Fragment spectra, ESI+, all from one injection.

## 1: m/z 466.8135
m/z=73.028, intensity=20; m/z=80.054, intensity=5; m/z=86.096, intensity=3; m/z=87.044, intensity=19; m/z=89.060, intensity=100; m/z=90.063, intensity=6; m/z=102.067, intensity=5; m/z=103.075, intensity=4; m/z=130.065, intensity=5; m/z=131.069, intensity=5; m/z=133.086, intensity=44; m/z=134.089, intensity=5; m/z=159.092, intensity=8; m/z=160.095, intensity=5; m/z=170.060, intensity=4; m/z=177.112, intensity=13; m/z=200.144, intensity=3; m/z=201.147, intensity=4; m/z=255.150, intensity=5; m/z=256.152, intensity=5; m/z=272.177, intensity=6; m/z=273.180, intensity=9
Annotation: By mass alone: 159.092 C10H11N2+, 89.060 C4H9O2+, 87.044 C4H7O2+, 73.028 C3H5O2+. Often a marker: 89.060 (polyethylene glycol unit); isomers are possible. RT 353 s.

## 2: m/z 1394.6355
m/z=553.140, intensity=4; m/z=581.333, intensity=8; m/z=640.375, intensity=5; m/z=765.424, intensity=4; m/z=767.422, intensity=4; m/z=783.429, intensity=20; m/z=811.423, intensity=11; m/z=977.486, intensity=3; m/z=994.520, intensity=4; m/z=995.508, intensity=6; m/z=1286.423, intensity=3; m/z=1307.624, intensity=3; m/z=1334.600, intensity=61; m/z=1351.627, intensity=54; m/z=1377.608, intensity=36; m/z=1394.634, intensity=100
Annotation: Losses from the precursor: NH3 to 1377.608, HNCO to 1351.627. RT 356 s.

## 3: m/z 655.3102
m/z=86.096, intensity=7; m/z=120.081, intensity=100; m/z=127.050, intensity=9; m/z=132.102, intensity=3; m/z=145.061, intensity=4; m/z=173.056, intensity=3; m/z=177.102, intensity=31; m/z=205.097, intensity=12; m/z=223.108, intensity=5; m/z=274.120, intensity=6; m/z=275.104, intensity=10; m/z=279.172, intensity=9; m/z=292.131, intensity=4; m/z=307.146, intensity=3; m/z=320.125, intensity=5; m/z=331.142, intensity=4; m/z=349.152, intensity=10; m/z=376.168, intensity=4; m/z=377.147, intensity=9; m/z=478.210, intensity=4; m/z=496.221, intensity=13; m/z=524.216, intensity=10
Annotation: By mass alone: 127.050 C5H7N2O2+, 120.081 C8H10N+, 86.096 C5H12N+. Often a marker: 120.081 (phenylalanine immonium); isomers are possible. RT 352 s.

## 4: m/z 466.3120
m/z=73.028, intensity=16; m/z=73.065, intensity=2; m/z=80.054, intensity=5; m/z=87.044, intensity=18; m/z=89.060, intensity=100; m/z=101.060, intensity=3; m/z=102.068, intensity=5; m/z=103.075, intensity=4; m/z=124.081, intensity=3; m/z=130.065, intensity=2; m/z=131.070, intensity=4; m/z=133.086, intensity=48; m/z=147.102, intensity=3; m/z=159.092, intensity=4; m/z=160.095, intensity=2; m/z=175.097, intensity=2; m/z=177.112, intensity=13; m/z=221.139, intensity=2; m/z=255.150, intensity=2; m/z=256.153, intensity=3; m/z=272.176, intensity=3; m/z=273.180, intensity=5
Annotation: By mass alone: 89.060 C4H9O2+, 87.044 C4H7O2+, 73.028 C3H5O2+. Often a marker: 89.060 (polyethylene glycol unit); isomers are possible. RT 354 s.

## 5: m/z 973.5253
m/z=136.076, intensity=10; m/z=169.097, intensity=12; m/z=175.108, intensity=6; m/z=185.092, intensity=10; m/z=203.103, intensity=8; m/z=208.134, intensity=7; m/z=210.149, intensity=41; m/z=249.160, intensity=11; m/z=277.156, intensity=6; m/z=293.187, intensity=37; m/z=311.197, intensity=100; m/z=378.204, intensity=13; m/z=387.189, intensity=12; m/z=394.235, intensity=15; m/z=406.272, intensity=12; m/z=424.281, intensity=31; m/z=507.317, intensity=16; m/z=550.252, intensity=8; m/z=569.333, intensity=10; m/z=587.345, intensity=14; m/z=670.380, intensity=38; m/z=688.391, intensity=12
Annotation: By mass alone: 169.097 C8H13N2O2+, 136.076 C8H10NO+. RT 372 s.

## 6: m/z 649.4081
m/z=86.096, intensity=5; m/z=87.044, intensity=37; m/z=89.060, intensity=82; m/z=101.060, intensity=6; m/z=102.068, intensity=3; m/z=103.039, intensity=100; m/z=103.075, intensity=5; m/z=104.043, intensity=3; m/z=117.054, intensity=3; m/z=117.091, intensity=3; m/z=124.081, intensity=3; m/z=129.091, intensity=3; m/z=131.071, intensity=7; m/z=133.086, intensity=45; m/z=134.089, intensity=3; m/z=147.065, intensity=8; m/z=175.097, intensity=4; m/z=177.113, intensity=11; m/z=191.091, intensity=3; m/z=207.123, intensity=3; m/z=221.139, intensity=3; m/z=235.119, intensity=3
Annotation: By mass alone: 147.065 C6H11O4+, 131.071 C6H11O3+, 103.039 C4H7O3+, 101.060 C5H9O2+, 89.060 C4H9O2+, 87.044 C4H7O2+. Often a marker: 89.060 (polyethylene glycol unit); isomers are possible. Ranked ion formulas (unconfirmed): C35H57N2O9+ 0.18. RT 389 s.

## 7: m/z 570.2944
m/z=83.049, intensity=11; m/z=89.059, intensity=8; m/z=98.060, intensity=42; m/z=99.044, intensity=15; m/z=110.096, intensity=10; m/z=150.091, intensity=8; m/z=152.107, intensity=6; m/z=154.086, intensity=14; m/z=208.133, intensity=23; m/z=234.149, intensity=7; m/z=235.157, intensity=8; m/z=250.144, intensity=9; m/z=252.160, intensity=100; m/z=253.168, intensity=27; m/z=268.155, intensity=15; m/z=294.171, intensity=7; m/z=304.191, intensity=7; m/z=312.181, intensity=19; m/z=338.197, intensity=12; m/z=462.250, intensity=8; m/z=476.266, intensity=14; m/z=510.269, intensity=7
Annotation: Likely formula C28H43NO11 ([M+H]+, ion C28H44NO11+). RT 377 s.
Peaks:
- 83.049 = C5H7O+
- 89.059 = C4H9O2+
- 98.060 = C5H8NO+
- 99.044 = C5H7O2+
- 110.096 = C7H12N+
- 150.091 = C9H12NO+
- 152.107 = C9H14NO+
- 154.086 = C8H12NO2+
- 208.133 = C12H18NO2+
- 234.149 = C14H20NO2+
- 250.144 = C14H20NO3+
- 252.160 = C14H22NO3+
- 253.168 = C14H23NO3+•
- 268.155 = C14H22NO4+
- 294.171 = C16H24NO4+
- 304.191 = C18H26NO3+
- 312.181 = C16H26NO5+
- 338.197 = C18H28NO5+
- 462.250 = C25H36NO7+
- 476.266 = C26H38NO7+ (loss of C2H6O4)
- 510.269 = C26H40NO9+ (loss of C2H4O2)

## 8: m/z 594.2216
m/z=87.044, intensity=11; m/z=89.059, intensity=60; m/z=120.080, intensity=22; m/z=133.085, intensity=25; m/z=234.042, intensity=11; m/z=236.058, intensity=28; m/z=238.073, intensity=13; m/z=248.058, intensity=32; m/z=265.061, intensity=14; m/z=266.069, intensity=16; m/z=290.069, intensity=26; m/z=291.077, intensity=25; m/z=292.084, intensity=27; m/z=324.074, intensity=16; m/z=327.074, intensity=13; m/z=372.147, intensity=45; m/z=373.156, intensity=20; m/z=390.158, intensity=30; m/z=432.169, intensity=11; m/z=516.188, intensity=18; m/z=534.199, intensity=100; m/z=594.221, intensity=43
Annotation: Losses from the precursor: C2H4O2 to 534.199, C6H10O5 to 432.169. By mass alone: 120.080 C8H10N+, 89.059 C4H9O2+, 87.044 C4H7O2+. Often a marker: 120.080 (phenylalanine immonium), 89.059 (polyethylene glycol unit); isomers are possible. Ranked ion formulas (unconfirmed): C27H37N3O10P+ 0.12. RT 411 s.

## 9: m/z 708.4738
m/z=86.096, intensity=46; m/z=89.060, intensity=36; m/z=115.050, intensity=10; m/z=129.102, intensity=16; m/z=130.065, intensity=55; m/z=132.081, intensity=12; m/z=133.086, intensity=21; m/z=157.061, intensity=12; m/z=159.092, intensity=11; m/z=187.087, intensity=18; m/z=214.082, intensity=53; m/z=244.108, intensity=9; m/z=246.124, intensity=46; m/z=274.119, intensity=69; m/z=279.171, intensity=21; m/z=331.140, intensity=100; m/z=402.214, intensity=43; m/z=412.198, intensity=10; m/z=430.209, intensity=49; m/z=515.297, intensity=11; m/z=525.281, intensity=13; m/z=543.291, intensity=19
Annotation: By mass alone: 159.092 C10H11N2+, 157.061 C6H9N2O3+, 132.081 C9H10N+, 130.065 C9H8N+, 129.102 C6H13N2O+, 115.050 C4H7N2O2+, 89.060 C4H9O2+, 86.096 C5H12N+. Often a marker: 130.065 (indole methylene), 89.060 (polyethylene glycol unit), 86.096 (leucine or isoleucine immonium); isomers are possible. RT 365 s.

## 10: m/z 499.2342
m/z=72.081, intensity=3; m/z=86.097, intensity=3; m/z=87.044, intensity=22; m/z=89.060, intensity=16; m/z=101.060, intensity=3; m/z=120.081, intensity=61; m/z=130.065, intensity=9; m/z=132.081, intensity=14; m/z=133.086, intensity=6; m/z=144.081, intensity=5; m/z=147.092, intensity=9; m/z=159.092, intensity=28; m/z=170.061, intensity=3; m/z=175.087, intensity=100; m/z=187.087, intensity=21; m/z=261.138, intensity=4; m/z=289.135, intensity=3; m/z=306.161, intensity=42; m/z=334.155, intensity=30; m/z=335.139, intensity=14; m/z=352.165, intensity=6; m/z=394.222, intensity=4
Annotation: [M+H]+ of C29H30N4O4; a weak lead is NC(Cc1ccccc1)C(=O)NC(Cc1c[nH]c2ccccc12)C(=O)NC(Cc1ccccc1)C(=O)O or something close to it. RT 359 s.
Chance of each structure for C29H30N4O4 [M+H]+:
- NC(Cc1ccccc1)C(=O)NC(Cc1c[nH]c2ccccc12)C(=O)NC(Cc1ccccc1)C(=O)O 0.59
- NC(Cc1c[nH]c2ccccc12)C(=O)NC(Cc1ccccc1)C(=O)NC(Cc1ccccc1)C(=O)O 0.04
- something else 0.37
Peaks:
- 87.044 = C4H7O2+
- 120.081 = C8H10N+
- 130.065 = C9H8N+
- 132.081 = C9H10N+
- 144.081 = C10H10N+
- 147.092 = C9H11N2+
- 159.092 = C10H11N2+
- 175.087 = C10H11N2O+
- 187.087 = C11H11N2O+
- 261.138 = C18H17N2+
- 306.161 = C19H20N3O+
- 334.155 = C20H20N3O2+
- 335.139 = C20H19N2O3+
- 352.165 = C20H22N3O3+

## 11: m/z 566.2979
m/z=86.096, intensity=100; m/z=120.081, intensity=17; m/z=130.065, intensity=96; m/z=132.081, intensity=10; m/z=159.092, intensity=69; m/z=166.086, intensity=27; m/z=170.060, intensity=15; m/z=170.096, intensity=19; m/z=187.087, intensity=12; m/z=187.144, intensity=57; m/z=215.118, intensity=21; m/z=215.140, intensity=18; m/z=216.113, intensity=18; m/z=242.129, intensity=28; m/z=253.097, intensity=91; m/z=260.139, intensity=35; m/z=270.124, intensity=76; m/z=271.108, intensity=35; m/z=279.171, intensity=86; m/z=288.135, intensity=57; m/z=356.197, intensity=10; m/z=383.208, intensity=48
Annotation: Likely formula C30H39N5O6 ([M+H]+, ion C30H40N5O6+). Likely class: Polypeptides. RT 357 s.
Peaks:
- 86.096 = C5H12N+
- 120.081 = C8H10N+
- 130.065 = C9H8N+
- 132.081 = C9H10N+
- 159.092 = C10H11N2+
- 166.086 = C9H12NO2+
- 170.060 = C11H8NO+
- 170.096 = C12H12N+
- 187.087 = C11H11N2O+
- 187.144 = C9H19N2O2+
- 215.118 = C13H15N2O+
- 215.140 = C10H19N2O3+
- 216.113 = C12H14N3O+
- 242.129 = C14H16N3O+
- 253.097 = C15H13N2O2+
- 260.139 = C14H18N3O2+
- 270.124 = C15H16N3O2+
- 271.108 = C15H15N2O3+
- 279.171 = C15H23N2O3+
- 288.135 = C15H18N3O3+
- 356.197 = C20H26N3O3+
- 383.208 = C21H27N4O3+

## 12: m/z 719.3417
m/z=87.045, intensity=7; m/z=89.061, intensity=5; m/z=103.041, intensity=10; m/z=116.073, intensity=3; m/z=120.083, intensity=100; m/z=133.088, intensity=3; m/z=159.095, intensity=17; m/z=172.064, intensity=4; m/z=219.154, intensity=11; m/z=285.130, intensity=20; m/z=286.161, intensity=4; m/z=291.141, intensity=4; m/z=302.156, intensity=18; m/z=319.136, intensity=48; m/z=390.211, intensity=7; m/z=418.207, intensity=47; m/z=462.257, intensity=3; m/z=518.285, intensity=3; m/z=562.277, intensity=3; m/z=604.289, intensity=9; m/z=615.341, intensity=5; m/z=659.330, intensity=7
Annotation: Best ion formula, uncertain: C37H47N6O9+. RT 389 s.

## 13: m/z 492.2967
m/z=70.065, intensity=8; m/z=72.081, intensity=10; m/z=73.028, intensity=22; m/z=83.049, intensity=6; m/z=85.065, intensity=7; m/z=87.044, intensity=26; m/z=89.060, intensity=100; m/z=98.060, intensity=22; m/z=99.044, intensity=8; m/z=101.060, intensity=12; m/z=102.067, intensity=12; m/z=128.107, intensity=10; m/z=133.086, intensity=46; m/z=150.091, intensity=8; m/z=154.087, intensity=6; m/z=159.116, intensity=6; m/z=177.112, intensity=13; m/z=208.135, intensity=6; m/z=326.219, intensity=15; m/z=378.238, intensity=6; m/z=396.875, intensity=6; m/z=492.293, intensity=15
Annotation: Best ion formula, uncertain: C27H42NO7+. A better scan would help confirm this. RT 394 s.
Peaks:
- 70.065 = C4H8N+
- 72.081 = C4H10N+
- 73.028 = C3H5O2+
- 83.049 = C5H7O+
- 85.065 = C5H9O+
- 87.044 = C4H7O2+
- 98.060 = C5H8NO+
- 99.044 = C5H7O2+
- 101.060 = C5H9O2+
- 128.107 = C7H14NO+
- 150.091 = C9H12NO+
- 154.087 = C8H12NO2+
- 159.116 = C12H15+
- 326.219 = C14H32NO7+
- 492.293 = C27H42NO7+ (precursor)

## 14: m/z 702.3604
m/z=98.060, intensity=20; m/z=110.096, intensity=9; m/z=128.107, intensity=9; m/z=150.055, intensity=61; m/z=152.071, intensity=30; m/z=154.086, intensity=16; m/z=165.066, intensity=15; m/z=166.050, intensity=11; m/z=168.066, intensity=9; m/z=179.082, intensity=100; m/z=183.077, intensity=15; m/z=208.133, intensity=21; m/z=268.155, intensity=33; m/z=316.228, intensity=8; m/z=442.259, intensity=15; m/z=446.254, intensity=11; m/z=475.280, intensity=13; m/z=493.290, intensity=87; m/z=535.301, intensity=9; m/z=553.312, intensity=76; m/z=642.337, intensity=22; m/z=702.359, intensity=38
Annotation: Losses from the precursor: C2H4O2 to 642.337. By mass alone: 168.066 C8H10NO3+, 154.086 C8H12NO2+, 152.071 C8H10NO2+, 128.107 C7H14NO+, 110.096 C7H12N+, 98.060 C5H8NO+. Ranked ion formulas (unconfirmed): C36H52N3O11+ 0.43. RT 397 s.

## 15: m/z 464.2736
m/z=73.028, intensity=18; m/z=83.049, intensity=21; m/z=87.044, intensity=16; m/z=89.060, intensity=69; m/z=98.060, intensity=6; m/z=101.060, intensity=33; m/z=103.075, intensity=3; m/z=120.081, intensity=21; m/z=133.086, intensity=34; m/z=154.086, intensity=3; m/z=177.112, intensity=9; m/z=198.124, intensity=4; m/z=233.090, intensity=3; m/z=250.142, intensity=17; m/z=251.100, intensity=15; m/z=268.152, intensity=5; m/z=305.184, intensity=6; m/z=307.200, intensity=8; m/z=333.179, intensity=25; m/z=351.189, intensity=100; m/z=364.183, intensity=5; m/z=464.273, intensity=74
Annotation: Best ion formula, uncertain: C22H39N3NaO6+. RT 406 s.
Peaks:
- 73.028 = C3H5O2+
- 83.049 = C5H7O+
- 87.044 = C4H7O2+
- 98.060 = C5H8NO+
- 101.060 = C5H9O2+
- 120.081 = C8H10N+
- 250.142 = C12H21NNaO3+
- 251.100 = C10H16N2NaO4+
- 268.152 = C12H23NNaO4+
- 305.184 = C15H26N2NaO3+
- 307.200 = C15H28N2NaO3+
- 333.179 = C16H26N2NaO4+
- 351.189 = C16H28N2NaO5+
- 464.273 = C22H39N3NaO6+ (precursor)

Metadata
Sample origin: Burkholderia
Acquired on: Orbitrap ID-X
Preparation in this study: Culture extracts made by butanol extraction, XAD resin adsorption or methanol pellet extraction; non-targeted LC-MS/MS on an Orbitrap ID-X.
Method: Orbitrap ID-X LC-MS/MS
Extract: XAD resin
Genotype: empty vector control
Dataset: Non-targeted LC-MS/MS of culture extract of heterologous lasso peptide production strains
